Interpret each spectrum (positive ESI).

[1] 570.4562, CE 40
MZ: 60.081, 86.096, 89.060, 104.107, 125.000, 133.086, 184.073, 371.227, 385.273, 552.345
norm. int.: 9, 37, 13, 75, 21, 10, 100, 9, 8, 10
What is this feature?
Fragments with one fitting formula: 133.086 C6H13O3+, 104.107 C5H14NO+, 89.060 C4H9O2+, 86.096 C5H12N+, 60.081 C3H10N+. Commonly read as 104.107 (choline), though other structures fit. No confident formula. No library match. The spectrum may be mixed. RT 575 s.

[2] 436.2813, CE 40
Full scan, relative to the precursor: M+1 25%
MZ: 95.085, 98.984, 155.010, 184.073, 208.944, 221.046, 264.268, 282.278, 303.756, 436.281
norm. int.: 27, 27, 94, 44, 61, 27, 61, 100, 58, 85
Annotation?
Ion formula probably C21H43NO6P+. Estimated probability 0.77. RT 574 s.
Annotated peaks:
95.085: C7H11+
98.984: H4O4P+
155.010: C3H8O5P+
264.268: C18H34N+
282.278: C18H36NO+
436.281: precursor

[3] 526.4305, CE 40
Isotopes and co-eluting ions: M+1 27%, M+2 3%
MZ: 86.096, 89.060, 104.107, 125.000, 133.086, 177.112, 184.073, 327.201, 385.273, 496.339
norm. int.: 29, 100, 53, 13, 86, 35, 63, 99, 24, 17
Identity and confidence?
Fragments with one fitting formula: 133.086 C6H13O3+, 104.107 C5H14NO+, 89.060 C4H9O2+, 86.096 C5H12N+. Commonly read as 133.086 (polyethylene glycol unit), 104.107 (choline), 89.060 (polyethylene glycol unit), though other structures fit. No confident formula. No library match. RT 574 s.

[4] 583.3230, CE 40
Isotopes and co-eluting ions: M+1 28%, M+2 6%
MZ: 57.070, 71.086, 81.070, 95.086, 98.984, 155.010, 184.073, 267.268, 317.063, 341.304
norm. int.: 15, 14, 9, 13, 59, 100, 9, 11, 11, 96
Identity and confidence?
Probably LPI 18:0, C27H53O12P, as [M+H-H2O]+. Estimated probability 0.84. RT 581 s.
Annotated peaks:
57.070: C4H9+
71.086: C5H11+
81.070: C6H9+
95.086: C7H11+
98.984: H4O4P+
155.010: C3H8O5P+
267.268: C18H35O+
317.063: C9H18O10P+
341.304: C21H41O3+

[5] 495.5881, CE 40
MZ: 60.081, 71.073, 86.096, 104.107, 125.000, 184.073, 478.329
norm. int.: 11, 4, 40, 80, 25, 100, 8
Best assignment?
Fragments with one fitting formula: 104.107 C5H14NO+, 86.096 C5H12N+, 60.081 C3H10N+. Commonly read as 104.107 (choline), though other structures fit. No confident formula. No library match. The spectrum may be mixed. RT 576 s.

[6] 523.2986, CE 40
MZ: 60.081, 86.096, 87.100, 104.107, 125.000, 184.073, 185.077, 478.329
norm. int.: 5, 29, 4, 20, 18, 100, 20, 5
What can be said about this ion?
Likely multiply charged ion. Another ion of the same compound would help confirm this. Estimated probability 0.90. The spectrum may be mixed. RT 574 s.

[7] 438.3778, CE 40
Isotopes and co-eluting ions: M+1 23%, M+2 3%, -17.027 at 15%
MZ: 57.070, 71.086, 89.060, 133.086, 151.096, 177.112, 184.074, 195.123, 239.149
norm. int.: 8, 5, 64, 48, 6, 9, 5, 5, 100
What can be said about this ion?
Likely formula C23H48O6 ([M+NH4]+, ion C23H52NO6+). Estimated probability 0.89. RT 575 s.
Annotated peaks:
57.070: C4H9+
71.086: C5H11+
151.096: C6H15O4+
195.123: C8H19O5+
239.149: C10H23O6+
Candidates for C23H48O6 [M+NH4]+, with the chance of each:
20% 2-[2-[2-[2-(2-tridecoxyethoxy)ethoxy]ethoxy]ethoxy]ethanol, CCCCCCCCCCCCCOCCOCCOCCOCCOCCO
11% CCCCCCCCCCCC(C)OCCOCCOCCOCCOCCO (in silico)
69% something else

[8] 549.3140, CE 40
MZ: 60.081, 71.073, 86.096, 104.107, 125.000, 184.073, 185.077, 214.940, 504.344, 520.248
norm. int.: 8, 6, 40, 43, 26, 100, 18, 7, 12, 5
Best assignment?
Fragments with one fitting formula: 104.107 C5H14NO+, 86.096 C5H12N+, 60.081 C3H10N+. Commonly read as 104.107 (choline), though other structures fit. No confident formula. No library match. The spectrum may be mixed. RT 579 s.

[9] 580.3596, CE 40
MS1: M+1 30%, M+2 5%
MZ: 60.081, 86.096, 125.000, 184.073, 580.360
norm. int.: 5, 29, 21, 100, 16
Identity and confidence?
Likely formula C28H54NO9P ([M+H]+, ion C28H55NO9P+). Class: Glycerophospholipids. Estimated probability 0.79. RT 572 s.
Annotated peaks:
60.081: C3H10N+
86.096: C5H12N+
125.000: C2H6O4P+
580.360: precursor

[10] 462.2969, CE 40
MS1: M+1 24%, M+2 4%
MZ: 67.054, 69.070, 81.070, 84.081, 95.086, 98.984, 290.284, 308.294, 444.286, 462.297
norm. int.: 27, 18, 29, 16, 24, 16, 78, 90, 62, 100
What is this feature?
Probably LPE O-18:3, C23H44NO6P, as [M+H]+. Estimated probability 0.84. RT 572 s.
Annotated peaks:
67.054: C5H7+
69.070: C5H9+
81.070: C6H9+
84.081: C5H10N+
95.086: C7H11+
98.984: H4O4P+
290.284: C20H36N+
308.294: C20H38NO+
444.286: C23H43NO5P+ (loss of H2O)
462.297: precursor

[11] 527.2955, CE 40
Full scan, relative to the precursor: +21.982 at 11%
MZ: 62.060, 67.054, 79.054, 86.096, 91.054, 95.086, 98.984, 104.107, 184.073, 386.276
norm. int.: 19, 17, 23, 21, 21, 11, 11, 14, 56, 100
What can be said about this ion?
Ion formula C27H45NO7P+; adduct and structure open. What was isolated is the M+1 isotope of that ion. Estimated probability 0.98. RT 570 s.

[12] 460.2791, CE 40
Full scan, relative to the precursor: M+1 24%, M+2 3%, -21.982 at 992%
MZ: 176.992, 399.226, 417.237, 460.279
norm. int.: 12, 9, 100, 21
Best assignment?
A weak lead: LPE O-16:1, C21H44NO6P, [M+Na]+. Estimated probability 0.54. RT 581 s.
Annotated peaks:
176.992: C3H7NaO5P+
399.226: C19H37NaO5P+ (loss of C2H7NO)
417.237: C19H39NaO6P+ (loss of C2H5N)
460.279: precursor

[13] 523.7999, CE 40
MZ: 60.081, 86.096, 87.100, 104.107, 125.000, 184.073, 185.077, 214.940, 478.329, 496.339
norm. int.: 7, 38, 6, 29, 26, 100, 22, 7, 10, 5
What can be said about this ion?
Fragments with one fitting formula: 104.107 C5H14NO+, 86.096 C5H12N+, 60.081 C3H10N+. Commonly read as 104.107 (choline), though other structures fit. No confident formula. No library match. The spectrum may be mixed. RT 574 s.

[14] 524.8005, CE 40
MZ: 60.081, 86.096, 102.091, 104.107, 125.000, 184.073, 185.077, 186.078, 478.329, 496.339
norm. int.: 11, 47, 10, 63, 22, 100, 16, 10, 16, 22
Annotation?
Fragments with one fitting formula: 104.107 C5H14NO+, 102.091 C5H12NO+, 86.096 C5H12N+, 60.081 C3H10N+. Commonly read as 104.107 (choline), though other structures fit. No confident formula. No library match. The spectrum may be mixed. RT 574 s.

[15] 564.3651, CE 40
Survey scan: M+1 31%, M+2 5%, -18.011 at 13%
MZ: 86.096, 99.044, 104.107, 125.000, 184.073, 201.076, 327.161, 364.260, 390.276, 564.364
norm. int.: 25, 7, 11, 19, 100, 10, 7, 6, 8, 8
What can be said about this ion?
Probably PC 20:1, C28H54NO8P, as [M+H]+. Estimated probability 0.76. RT 582 s.
Annotated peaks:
86.096: C5H12N+
99.044: C5H7O2+
104.107: C5H14NO+
125.000: C2H6O4P+
201.076: C9H13O5+
364.260: C18H39NO4P+
390.276: C20H41NO4P+
564.364: precursor

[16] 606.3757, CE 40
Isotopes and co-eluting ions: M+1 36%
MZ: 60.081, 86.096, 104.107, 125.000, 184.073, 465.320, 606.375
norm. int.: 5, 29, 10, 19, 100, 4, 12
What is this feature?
A weak lead: PC 22:2;O, C30H56NO9P, [M+H]+. Estimated probability 0.56. RT 579 s.
Annotated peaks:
60.081: C3H10N+
86.096: C5H12N+
104.107: C5H14NO+
125.000: C2H6O4P+
465.320: C27H45O6+
606.375: precursor

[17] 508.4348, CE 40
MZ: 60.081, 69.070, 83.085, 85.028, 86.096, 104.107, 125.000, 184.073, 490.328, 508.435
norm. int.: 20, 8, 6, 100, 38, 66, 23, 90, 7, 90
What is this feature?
Fragments with one fitting formula: 104.107 C5H14NO+, 86.096 C5H12N+, 85.028 C4H5O2+, 83.085 C6H11+, 69.070 C5H9+, 60.081 C3H10N+. Commonly read as 104.107 (choline), 85.028 (the acylcarnitine marker), though other structures fit. No confident formula. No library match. The spectrum may be mixed. RT 570 s.

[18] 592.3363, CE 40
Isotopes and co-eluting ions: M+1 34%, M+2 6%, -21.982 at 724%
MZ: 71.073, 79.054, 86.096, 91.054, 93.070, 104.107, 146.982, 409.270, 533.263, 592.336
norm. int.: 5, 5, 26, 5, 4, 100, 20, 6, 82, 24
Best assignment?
Probably LPC 22:5, C30H52NO7P, as [M+Na]+. Estimated probability 0.87. RT 568 s.
Annotated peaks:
79.054: C6H7+
86.096: C5H12N+
91.054: C7H7+
93.070: C7H9+
104.107: C5H14NO+
146.982: C2H5NaO4P+
533.263: C27H43NaO7P+ (loss of C3H9N)
592.336: precursor

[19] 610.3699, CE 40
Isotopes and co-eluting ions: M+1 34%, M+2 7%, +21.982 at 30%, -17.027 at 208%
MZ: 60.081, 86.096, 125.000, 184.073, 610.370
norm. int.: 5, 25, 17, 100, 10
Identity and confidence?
A weak lead: PC 21:1;O2, C29H56NO10P, [M+H]+. Estimated probability 0.97. RT 571 s.
Annotated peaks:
60.081: C3H10N+
86.096: C5H12N+
125.000: C2H6O4P+
610.370: precursor

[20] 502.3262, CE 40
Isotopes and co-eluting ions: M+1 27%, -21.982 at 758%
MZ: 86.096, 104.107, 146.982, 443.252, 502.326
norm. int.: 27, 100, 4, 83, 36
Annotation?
Likely formula C24H50NO6P ([M+Na]+, ion C24H50NNaO6P+). Class: Glycerophospholipids. Estimated probability 1.00. RT 582 s.
Annotated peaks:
86.096: C5H12N+
104.107: C5H14NO+
146.982: C2H5NaO4P+
443.252: C21H41NaO6P+ (loss of C3H9N)
502.326: precursor

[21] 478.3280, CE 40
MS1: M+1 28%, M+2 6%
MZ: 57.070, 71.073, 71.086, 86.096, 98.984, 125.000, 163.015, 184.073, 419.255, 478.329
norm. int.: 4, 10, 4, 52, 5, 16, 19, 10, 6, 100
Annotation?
Probably LPC 16:0, C24H50NO7P, as [M+H-H2O]+. Estimated probability 0.80. RT 576 s.
Annotated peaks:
57.070: C4H9+
71.086: C5H11+
86.096: C5H12N+
98.984: H4O4P+
125.000: C2H6O4P+
163.015: C5H8O4P+
419.255: C21H40O6P+ (loss of C3H9N)
478.329: precursor

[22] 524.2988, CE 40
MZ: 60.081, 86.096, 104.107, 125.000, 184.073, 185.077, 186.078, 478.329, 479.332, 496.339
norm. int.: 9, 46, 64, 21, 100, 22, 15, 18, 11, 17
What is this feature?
Likely multiply charged ion. Another ion of the same compound would help confirm this. Estimated probability 0.90. The spectrum may be mixed. RT 574 s.

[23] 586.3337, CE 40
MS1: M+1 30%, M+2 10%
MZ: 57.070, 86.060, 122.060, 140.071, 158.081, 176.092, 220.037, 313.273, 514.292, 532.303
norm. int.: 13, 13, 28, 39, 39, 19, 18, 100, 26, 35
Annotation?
Ion formula probably C26H53NO11P+. Estimated probability 0.72. RT 570 s.
Annotated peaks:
57.070: C4H9+
86.060: C4H8NO+
122.060: C7H8NO+
140.071: C7H10NO2+
158.081: C7H12NO3+
176.092: C7H14NO4+
220.037: C7H11NO5P+
313.273: C19H37O3+
514.292: C26H45NO7P+ (loss of H8O4)
532.303: C26H47NO8P+ (loss of 3 H2O)

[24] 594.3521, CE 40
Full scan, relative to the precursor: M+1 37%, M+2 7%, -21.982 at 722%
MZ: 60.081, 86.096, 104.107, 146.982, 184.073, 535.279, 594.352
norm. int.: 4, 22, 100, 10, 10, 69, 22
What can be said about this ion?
A weak lead: LPC 22:4, C30H54NO7P, [M+Na]+. Estimated probability 0.61. RT 580 s.
Annotated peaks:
60.081: C3H10N+
86.096: C5H12N+
104.107: C5H14NO+
146.982: C2H5NaO4P+
535.279: C27H45NaO7P+ (loss of C3H9N)
594.352: precursor

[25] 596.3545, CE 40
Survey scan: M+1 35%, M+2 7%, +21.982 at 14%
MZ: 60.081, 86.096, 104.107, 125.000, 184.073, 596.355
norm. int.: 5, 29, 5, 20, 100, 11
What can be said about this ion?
Probably PC 20:1;O2, C28H54NO10P, as [M+H]+. Estimated probability 0.78. RT 569 s.
Annotated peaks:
60.081: C3H10N+
86.096: C5H12N+
104.107: C5H14NO+
125.000: C2H6O4P+
596.355: precursor

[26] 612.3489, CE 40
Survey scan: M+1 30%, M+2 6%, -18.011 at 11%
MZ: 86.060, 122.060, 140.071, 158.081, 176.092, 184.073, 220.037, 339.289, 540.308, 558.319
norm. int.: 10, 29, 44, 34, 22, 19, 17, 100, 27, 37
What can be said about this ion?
Mass differences fit 3 H2O to 558.319. Candidate ion formulas, none certain: C28H55NO11P+ 0.68; C33H51NNaO8+ 0.16. If right, neutral C28H54NO11P, [M+H]+. Under C28H55NO11P+: fragment formulas: 558.319 C28H49NO8P+, 540.308 C28H47NO7P+, 339.289 C21H39O3+, 220.037 C7H11NO5P+, 176.092 C7H14NO4+, 158.081 C7H12NO3+, 140.071 C7H10NO2+, 122.060 C7H8NO+, 86.060 C4H8NO+. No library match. RT 576 s.

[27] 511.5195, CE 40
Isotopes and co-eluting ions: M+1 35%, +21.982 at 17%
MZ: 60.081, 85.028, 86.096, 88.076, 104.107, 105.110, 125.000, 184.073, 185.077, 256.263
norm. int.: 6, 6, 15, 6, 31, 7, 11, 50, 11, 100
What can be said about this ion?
Possibly a dimer of the ion at 256.263. Fragments with one fitting formula: 104.107 C5H14NO+, 88.076 C4H10NO+, 86.096 C5H12N+, 85.028 C4H5O2+, 60.081 C3H10N+. Commonly read as 104.107 (choline), though other structures fit. No confident formula. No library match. RT 582 s.

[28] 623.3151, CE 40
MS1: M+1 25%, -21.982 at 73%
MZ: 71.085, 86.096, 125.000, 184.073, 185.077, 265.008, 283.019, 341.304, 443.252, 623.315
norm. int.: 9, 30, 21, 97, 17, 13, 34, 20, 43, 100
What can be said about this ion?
Mass differences fit C6H12O6 to 443.252. Fragments with one fitting formula: 86.096 C5H12N+, 71.085 C5H11+. No confident formula. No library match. RT 580 s.

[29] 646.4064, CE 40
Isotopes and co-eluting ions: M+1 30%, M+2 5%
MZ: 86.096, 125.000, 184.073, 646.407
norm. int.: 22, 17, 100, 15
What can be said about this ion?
Ion formula probably C33H61NO9P+. RT 581 s.
Annotated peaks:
86.096: C5H12N+
125.000: C2H6O4P+
646.407: precursor

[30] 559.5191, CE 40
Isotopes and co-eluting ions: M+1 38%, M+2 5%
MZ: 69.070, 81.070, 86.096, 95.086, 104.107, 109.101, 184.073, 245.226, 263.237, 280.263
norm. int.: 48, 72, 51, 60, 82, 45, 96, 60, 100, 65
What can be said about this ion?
Possibly a dimer of the ion at 280.263. Fragments with one fitting formula: 109.101 C8H13+, 104.107 C5H14NO+, 95.086 C7H11+, 86.096 C5H12N+, 81.070 C6H9+, 69.070 C5H9+. Commonly read as 104.107 (choline), though other structures fit. No confident formula. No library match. RT 572 s.

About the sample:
Species: Homo sapiens
MS platform: Thermo Q Exactive HF-X Orbitrap
Treatment: beta-glucan
Method: reversed phase C18, positive mode
Material: monocytes (cultured cells)
Sample metadata: sample source: Cultured cells; chromatography: Reversed phase; ACQUITY UPLC BEH C18 (100 x 2.1mm,1.7um)
Study: Lactate activates trained immunity by fueling the tricarboxylic acid cycle and regulating histone lactylation
Repository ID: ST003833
